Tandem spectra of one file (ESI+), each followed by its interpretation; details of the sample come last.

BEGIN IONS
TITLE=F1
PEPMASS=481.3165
165.1279 999 C11H17O+
445.2946 939 C27H41O5+ (loss of 2 H2O)
371.2231 781
427.2836 529 C27H39O4+ (loss of 3 H2O)
125.0962 481 C8H13O+
173.0959 427 C12H13O+
333.0604 389
283.1697 362
446.2983 349
177.0551 319 C10H9O3+
301.1793 304
409.2762 285
107.0857 268 C8H11+
191.1070 267 C12H15O2+
END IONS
Likely Ecdysterone, CC(C)(O)CCC(O)C(C)(O)C1CCC2(O)C3=CC(=O)C4CC(O)C(O)CC4(C)C3CCC12C or a close isomer (C27H44O7, [M+H]+). Likely class: Steroids and steroid derivatives. (p = 0.73). tR 233 s.
Structure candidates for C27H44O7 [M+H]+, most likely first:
- CC(C(O)C(O)CC(C)(C)O)C1CCC2(O)C3=CC(=O)C4CC(O)C(O)CC4(C)C3CCC12C, p=0.30
- Ecdysterone, CC(C)(O)CCC(O)C(C)(O)C1CCC2(O)C3=CC(=O)C4CC(O)C(O)CC4(C)C3CCC12C, p=0.30
- CC(C1CCC2(O)C3=CC(=O)C4CC(O)C(O)CC4(C)C3CCC12C)C(O)(O)CCC(C)(C)O, p=0.04
- 25S-Inokosterone, CC(CO)CCC(O)C(C)(O)C1CCC2(O)C3=CC(=O)C4CC(O)C(O)CC4(C)C3CCC12C, p=0.04
- not listed, p=0.32

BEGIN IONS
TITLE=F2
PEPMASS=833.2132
177.0547 999 C10H9O3+
333.0607 539 C16H13O8+
339.1079 391 C16H19O8+
321.0971 145 C16H17O7+
178.0580 106
334.0642 90
340.1114 73
145.0284 39
127.0386 38
195.0651 37
END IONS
[M+H]+ of C38H40O21; a weak lead is COc1cc(C=CC(=O)OC2C(OCC3OC(Oc4c(-c5ccc(O)c(O)c5)oc5cc(O)c(OC)c(O)c5c4=O)C(O)C(O)C3O)OC(CO)C(O)C2O)ccc1O or something close to it. Likely class: Flavonoids. (p = 0.53). tR 241 s.
Structure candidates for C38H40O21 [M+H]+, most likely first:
- COc1cc(C=CC(=O)OC2C(OCC3OC(Oc4c(-c5ccc(O)c(O)c5)oc5cc(O)c(OC)c(O)c5c4=O)C(O)C(O)C3O)OC(CO)C(O)C2O)ccc1O, p=0.15
- COc1cc(C=CC(=O)OC2C(OC3C(Oc4c(-c5ccc(O)c(O)c5)oc5cc(O)c(OC)c(O)c5c4=O)OC(CO)C(O)C3O)OC(CO)C(O)C2O)ccc1O (in silico), p=0.04
- not listed, p=0.81

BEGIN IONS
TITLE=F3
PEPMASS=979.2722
177.0543 999 C10H9O3+
339.1074 630 C16H19O8+
347.0767 580 C17H15O8+
321.0977 203 C16H17O7+
348.0788 111
340.1125 108
178.0574 95
195.0652 61 C10H11O4+
322.1005 31
127.0392 31
END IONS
Ion C44H51O25+, likely [M+H]+ of C44H50O25; structure open. Likely class: Flavonoids. (p = 0.99). tR 242 s.
Structure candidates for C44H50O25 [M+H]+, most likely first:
- COc1cc(C=CC(=O)OC2C(OCC3OC(Oc4c(-c5ccc(O)c(OC)c5)oc5cc(O)c(OC)c(O)c5c4=O)C(OC4OCC(O)(CO)C4O)C(O)C3O)OC(CO)C(O)C2O)ccc1O, p=0.18
- not listed, p=0.82

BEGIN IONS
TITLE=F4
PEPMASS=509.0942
333.0608 999 C16H13O8+ (loss of C6H8O6)
347.0760 190 C17H15O8+ (loss of C5H6O6)
334.0639 175
318.0361 168 C15H10O8+•
348.0815 50
335.0648 43
509.0916 39 C22H21O14+ precursor
319.0414 32
END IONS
Ion formula probably C22H21O14+. (p = 0.69). tR 244 s.

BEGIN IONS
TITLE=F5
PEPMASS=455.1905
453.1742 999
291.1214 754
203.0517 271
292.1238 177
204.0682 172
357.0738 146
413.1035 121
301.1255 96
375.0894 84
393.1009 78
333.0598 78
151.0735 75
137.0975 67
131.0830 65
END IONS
Ion formula probably C22H31O10+. This scan alone may not settle the call. tR 247 s.

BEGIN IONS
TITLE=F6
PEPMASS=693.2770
319.1291 999 C16H19N2O5+
301.1187 611 C16H17N2O4+
506.1926 309 C27H28N3O7+ (loss of C8H13NO4)
204.0654 226 C11H10NO3+
320.1328 193
337.1398 191 C16H21N2O6+
166.0865 157 C9H12NO2+
538.2183 102 C28H32N3O8+ (loss of C7H9NO3)
325.1184 101 C18H17N2O4+
302.1213 96
507.1958 95
259.1083 88 C14H15N2O3+
357.1429 64
353.1138 53 C19H17N2O5+
END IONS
Ion C35H41N4O11+, likely [M+H]+ of C35H40N4O11; structure open. (p = 0.71). tR 249 s.
Structure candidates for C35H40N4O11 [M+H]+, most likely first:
- COC(=O)C1C(=O)c2c([nH]c(Cc3[nH]c(C=O)c(C)c3CCO)c2C)C1c1[nH]c(C=C2NC(=O)C(C(O)CO)=C2CO)c(C)c1CCC(=O)O (in silico), p=0.11
- not listed, p=0.89

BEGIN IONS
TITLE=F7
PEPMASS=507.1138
331.0811 999 C17H15O7+ (loss of C6H8O6)
332.0854 198
316.0569 119 C16H12O7+•
315.0494 54 C16H11O7+ (loss of C7H12O6)
507.1158 49 C23H23O13+ precursor
298.0475 48
333.0860 39
END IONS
Ion C23H23O13+, likely [M+H]+ of C23H22O13; structure open. Likely class: Flavonoids. (p = 0.94). tR 259 s.
Structure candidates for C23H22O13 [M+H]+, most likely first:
- 7-GlcA tricin, COc1cc(-c2cc(=O)c3c(O)cc(OC4OC(C(=O)O)C(O)C(O)C4O)cc3o2)cc(OC)c1O, p=0.13
- not listed, p=0.87

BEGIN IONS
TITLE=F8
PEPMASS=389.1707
204.0653 999 C11H10NO3+ (loss of C9H15NO3)
172.0392 432 C10H6NO2+
205.0700 135
166.0870 59 C9H12NO2+
173.0425 59
138.0910 48 C8H12NO+
144.0425 45
357.1440 36
END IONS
Ion C20H25N2O6+, likely [M+H]+ of C20H24N2O6; structure open. (p = 0.73). tR 262 s.

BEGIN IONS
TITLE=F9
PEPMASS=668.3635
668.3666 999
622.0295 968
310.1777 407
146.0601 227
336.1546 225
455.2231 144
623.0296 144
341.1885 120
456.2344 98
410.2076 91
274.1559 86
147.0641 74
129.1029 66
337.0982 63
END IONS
Ion formula probably C35H50N5O8+. This scan alone may not settle the call. tR 268 s.

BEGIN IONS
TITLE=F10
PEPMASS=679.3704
395.2944 999 C27H39O2+
285.1856 554 C19H25O2+
413.3044 355 C27H41O3+
396.2976 317
287.2006 305 C19H27O2+
339.2332 162 C23H31O2+
263.1620 125
286.1895 106
414.3064 105
431.3182 81
377.2845 75 C27H37O+
397.3015 68
288.2037 67
313.2159 65 C21H29O2+
END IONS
Ion formula probably C36H55O12+. (p = 0.72). tR 274 s.

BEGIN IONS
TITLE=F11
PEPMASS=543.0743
345.0593 999 C15H14NaO8+ (loss of C8H6O6)
437.0392 521
330.0367 219 C16H10O8+•
346.0615 217
419.0284 209
367.0415 127 C17H12NaO8+ (loss of C6H8O6)
438.0436 114
401.0188 83
420.0294 79
347.0663 65
422.0185 60
461.0366 50 C20H13O13+ (loss of C3H7NaO)
543.0820 47
331.0440 45 C16H11O8+
END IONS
[M+Na]+ of C23H20O14; a weak lead is COc1c(-c2ccc(OC3OC(C(=O)O)C(O)C(O)C3O)c(O)c2)oc2cc3c(c(O)c2c1=O)OCO3 or something close to it. (p = 0.51). tR 276 s.
Structure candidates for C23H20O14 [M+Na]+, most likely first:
- COc1c(-c2ccc(OC3OC(C(=O)O)C(O)C(O)C3O)c(O)c2)oc2cc3c(c(O)c2c1=O)OCO3, p=0.27
- not listed, p=0.73

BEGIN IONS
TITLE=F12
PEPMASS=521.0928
345.0606 999 C17H13O8+ (loss of C6H8O6)
346.0638 205
330.0372 128 C16H10O8+•
521.0927 50 C23H21O14+ precursor
END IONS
[M+H]+ of C23H20O14; a weak lead is COc1c(-c2ccc(OC3OC(C(=O)O)C(O)C(O)C3O)c(O)c2)oc2cc3c(c(O)c2c1=O)OCO3 or something close to it. Likely class: Flavonoids. (p = 0.51). tR 277 s.
Structure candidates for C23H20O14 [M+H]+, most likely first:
- COc1c(-c2ccc(OC3OC(C(=O)O)C(O)C(O)C3O)c(O)c2)oc2cc3c(c(O)c2c1=O)OCO3, p=0.24
- not listed, p=0.76

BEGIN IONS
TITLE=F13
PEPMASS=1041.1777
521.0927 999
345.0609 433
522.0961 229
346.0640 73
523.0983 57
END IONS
Ion formula C46H41O28+; adduct and structure open. Some main peaks are unassigned, so the spectrum may be mixed. tR 277 s.

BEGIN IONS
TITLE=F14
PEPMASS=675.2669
319.1293 999 C16H19N2O5+
472.1483 806 C23H24N2O9+•
301.1180 592 C16H17N2O4+
504.1784 386
657.2583 358 C35H37N4O9+ (loss of H2O)
473.1530 241
492.1781 228
337.1416 207 C19H19N3O3+•
488.1820 201 C27H26N3O6+ (loss of C8H13NO4)
204.0645 195 C9H8N4O2+•
625.2322 186
658.2541 168
454.1411 151
460.1908 147 C31H26NO3+
END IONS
Ion formula probably C35H39N4O10+. (p = 0.55). tR 289 s.

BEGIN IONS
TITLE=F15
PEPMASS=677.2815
319.1288 999 C16H19N2O5+
301.1184 795 C16H17N2O4+
320.1320 191
204.0654 181 C11H10NO3+
302.1215 149
259.1078 144 C14H15N2O3+
337.1389 143 C16H21N2O6+
309.1234 65 C18H17N2O3+
490.1975 62 C27H28N3O6+ (loss of C8H13NO4)
150.0912 47 C9H12NO+
END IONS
Ion formula probably C35H41N4O10+. This ion alone may not settle the call. (p = 0.50). tR 292 s.

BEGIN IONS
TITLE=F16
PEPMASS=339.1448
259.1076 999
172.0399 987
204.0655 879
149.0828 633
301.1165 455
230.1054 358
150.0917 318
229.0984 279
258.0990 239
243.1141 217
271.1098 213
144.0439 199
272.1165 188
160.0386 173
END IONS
Fragments with one fitting formula: 150.0917 C9H12NO+. tR 292 s.

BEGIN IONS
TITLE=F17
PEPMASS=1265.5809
457.3315 999 C29H45O4+
458.3350 299
439.3219 168 C29H43O3+
147.0649 126 C6H11O4+
279.1075 105 C11H19O8+
293.1226 103 C12H21O8+
567.3691 81
129.0546 67 C6H9O3+
111.0439 67 C6H7O2+
503.3383 61 C30H47O6+
239.0913 54 C12H15O5+
225.0759 53 C11H13O5+
243.0859 53 C11H15O6+
411.3251 50 C28H43O2+
END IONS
[M+H]+ of C59H92O29; a weak lead is CC1OC(OC(=O)C23CCC(C)(C)CC2C2=CCC4C5(C)CC(O)C(OC6OC(C(=O)O)C(O)C(OC7OCC(O)C(O)C7O)C6O)C(C)(C(=O)O)C5CCC4(C)C2(C)CC3)C(OC2OC(C)C(OC3OC(CO)C(O)C(O)C3O)C(O)C2O)C(O)C1O or something close to it. (p = 0.52). tR 302 s.

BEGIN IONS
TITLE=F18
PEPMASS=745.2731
285.1240 999 C16H17N2O3+
303.1346 832 C16H19N2O4+
204.0654 182 C11H10NO3+
286.1269 169
304.1376 157
339.1343 129 C19H19N2O4+
411.1180 118 C21H19N2O7+
243.1135 116 C14H15N2O2+
443.1454 63 C22H23N2O8+
713.2446 59 C37H37N4O11+ (loss of CH4O)
301.1175 50 C16H17N2O4+
248.0888 48
412.1225 46
444.1529 36
END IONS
Ion C38H41N4O12+, likely [M+H]+ of C38H40N4O12; structure open. Likely class: Tetrapyrroles and derivatives. (p = 0.80). tR 304 s.
Structure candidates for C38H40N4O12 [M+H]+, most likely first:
- COC(=O)C1C(=O)c2c([nH]c(Cc3[nH]c(C=O)c(C)c3CCOC(=O)CC(=O)O)c2C)C1c1[nH]c(C=C2NC(=O)C(C3CO3)=C2C)c(C)c1CCC(=O)O (in silico), p=0.19
- not listed, p=0.81

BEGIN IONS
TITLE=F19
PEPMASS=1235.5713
457.3314 999 C29H45O4+
458.3346 300
439.3214 206 C29H43O3+
279.1076 116 C11H19O8+
147.0651 94 C6H11O4+
503.3394 84
567.3675 79
411.3263 68 C28H43O2+
225.0762 62 C11H13O5+
293.1237 62 C12H21O8+
485.3274 59 C30H45O5+
393.3143 55 C28H41O+
243.0860 53 C11H15O6+
440.3235 53
END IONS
[M+H]+ of C58H90O28; a weak lead is CC1OC(OC(=O)C23CCC(C)(C)CC2C2=CCC4C5(C)CC(O)C(OC6OC(C(=O)O)C(O)C(O)C6O)C(C)(C(=O)O)C5CCC4(C)C2(C)CC3)C(OC2OC(C)C(OC3OCC(O)C(O)C3O)C(OC3OCC(O)C(O)C3O)C2O)C(O)C1O or something close to it. Likely class: Prenol lipids. (p = 0.51). tR 310 s.
Structure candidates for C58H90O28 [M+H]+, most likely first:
- CC1OC(OC(=O)C23CCC(C)(C)CC2C2=CCC4C5(C)CC(O)C(OC6OC(C(=O)O)C(O)C(O)C6O)C(C)(C(=O)O)C5CCC4(C)C2(C)CC3)C(OC2OC(C)C(OC3OCC(O)C(O)C3O)C(OC3OCC(O)C(O)C3O)C2O)C(O)C1O, p=0.30
- CC1OC(OC(=O)C23CCC(C)(C)CC2C2=CCC4C5(C)CC(O)C(OC6OC(C(=O)O)C(O)C(OC7OCC(O)C(O)C7O)C6O)C(C)(C(=O)O)C5CCC4(C)C2(C)CC3)C(OC2OC(C)C(OC3OCC(O)C(O)C3O)C(O)C2O)C(O)C1O, p=0.15
- CC1OC(OC(=O)C23CCC(C)(C)CC2C2=CCC4C5(C(=O)O)CCC(O)C(C)(C(=O)O)C5CCC4(C)C2(C)CC3)C(OC2OC(C)C(OC3OC(CO)C(OC4OCC(O)C(O)C4OC4OCC(O)C(O)C4O)C(O)C3O)C(O)C2O)C(O)C1O, p=0.04
- CC1OC(OC2C(O)COC(OC3C(C)OC(OC4C(OC(=O)C56CCC(C)(C)CC5C5=CCC7C8(C)CC(O)C(OC9OC(C(=O)O)C(O)C(O)C9O)C(C)(C(=O)O)C8CCC7(C)C5(C)CC6)OCC(O)C4O)C(O)C3O)C2O)C(O)C(O)C1O (in silico), p=0.04
- not listed, p=0.47

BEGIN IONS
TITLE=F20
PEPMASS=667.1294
345.0602 999 C17H13O8+
230.0567 266 C13H10O4+•
346.0645 197
147.0434 133 C9H7O2+
622.0286 132
231.0625 70
330.0358 67
259.0590 46
347.0672 39
323.0763 35
269.0427 35
305.0675 32
243.0658 31
END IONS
Ion formula probably C32H27O16+. (p = 0.67). tR 323 s.

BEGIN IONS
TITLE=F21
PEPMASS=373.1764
204.0654 999 C11H10NO3+ (loss of C9H15NO2)
172.0397 551 C10H6NO2+
205.0700 130
150.0909 122 C9H12NO+
144.0429 104
173.0433 85
176.0680 61
END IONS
Ion formula probably C20H25N2O5+. (p = 0.78). tR 327 s.

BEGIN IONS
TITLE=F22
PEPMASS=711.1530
359.0763 999 C18H15O8+
360.0797 193
260.0668 193
261.0742 92
177.0569 59
361.0836 57
344.0556 46
359.0277 38
360.0350 35
335.0772 32
END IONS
Ion formula probably C34H31O17+. (p = 0.58). tR 337 s.

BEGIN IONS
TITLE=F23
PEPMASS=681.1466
329.0656 999 C17H13O7+
330.0687 190
260.0682 168 C14H12O5+•
314.0425 39
177.0546 31
END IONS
Ion formula probably C33H29O16+. (p = 0.74). tR 339 s.

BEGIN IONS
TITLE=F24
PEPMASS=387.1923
218.0809 999 C12H12NO3+ (loss of C9H15NO2)
190.0511 496
172.0387 416 C10H6NO2+
204.0650 407 C11H10NO3+ (loss of C10H17NO2)
150.0922 170 C9H12NO+
219.0847 103
148.0395 96 C8H6NO2+
191.0572 74
144.0441 51 C9H6NO+
205.0681 46
355.1649 33
END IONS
Ion C21H27N2O5+, likely [M+H]+ of C21H26N2O5; structure open. (p = 0.70). tR 341 s.

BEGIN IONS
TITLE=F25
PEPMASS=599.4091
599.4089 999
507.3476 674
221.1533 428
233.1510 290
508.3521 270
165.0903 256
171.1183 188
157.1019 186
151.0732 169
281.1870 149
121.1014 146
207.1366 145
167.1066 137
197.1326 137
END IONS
Ion formula probably C40H55O4+. tR 410 s.

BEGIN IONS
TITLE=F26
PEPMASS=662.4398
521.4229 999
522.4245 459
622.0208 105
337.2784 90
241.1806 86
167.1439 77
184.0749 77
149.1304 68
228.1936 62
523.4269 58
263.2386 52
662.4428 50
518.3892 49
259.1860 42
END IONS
Ion formula probably C34H65NO9P+. tR 470 s.

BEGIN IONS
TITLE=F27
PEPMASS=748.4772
277.1798 999 C17H25O3+
589.4457 773 C36H61O6+ (loss of C2H10NO5P)
590.4512 310
607.4564 245 C36H63O7+ (loss of C2H8NO4P)
313.2758 242 C22H35N+•
137.0601 190 C8H9O2+
351.2175 174 C20H31O5+
249.1860 164 C16H25O2+
577.5225 151
278.1848 131
730.4628 103 C38H69NO10P+ (loss of H2O)
320.2221 94 C19H30NO3+
608.4614 93
295.1909 93 C17H27O4+
END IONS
Ion formula probably C38H71NO11P+. (p = 0.59). tR 502 s.

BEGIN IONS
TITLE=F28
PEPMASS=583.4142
583.4142 999 C40H55O3+ precursor
221.1543 813 C14H21O2+
165.0913 444 C10H13O2+
121.1004 281 C9H13+
151.0756 250 C9H11O2+
403.2987 224 C29H39O+ (loss of C11H16O2)
565.4018 202
157.1022 189 C12H13+
159.1158 179
197.1327 166 C15H17+
167.1074 155 C10H15O2+
171.1176 152 C13H15+
209.1287 145
145.1008 135 C11H13+
END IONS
Ion C40H55O3+, likely [M+H]+ of C40H54O3; structure open. Likely class: Prenol lipids. (p = 0.76). tR 517 s.

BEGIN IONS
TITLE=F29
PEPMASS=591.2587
533.2552 999 C32H37O7+ (loss of H3NaO2)
591.2601 855 C32H40NaO9+ precursor
589.2449 481
534.2585 325
505.2251 122
460.2253 112 C29H32O5+•
461.2336 88 C29H33O5+ (loss of C3H7NaO4)
565.2814 82
564.2386 72
531.2390 68 C32H35O7+ (loss of H5NaO2)
532.2477 65
529.2228 59
535.2639 58
447.2159 47
END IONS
Ion formula probably C32H40NaO9+. This scan alone may not settle the call. (p = 0.52). tR 528 s.

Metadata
Source given for the study: food metagenome
Acquired on: maXis
Sample: food category: food_source_plant; method: C18 reverse phase UHPLC, ESI positive, Bruker maXis impact HD; material: Spinach_raw; extract: ethanol-water (19:1); setting: solid material, frozen
Dataset: GFOP - Food - Beverage - Data set 1
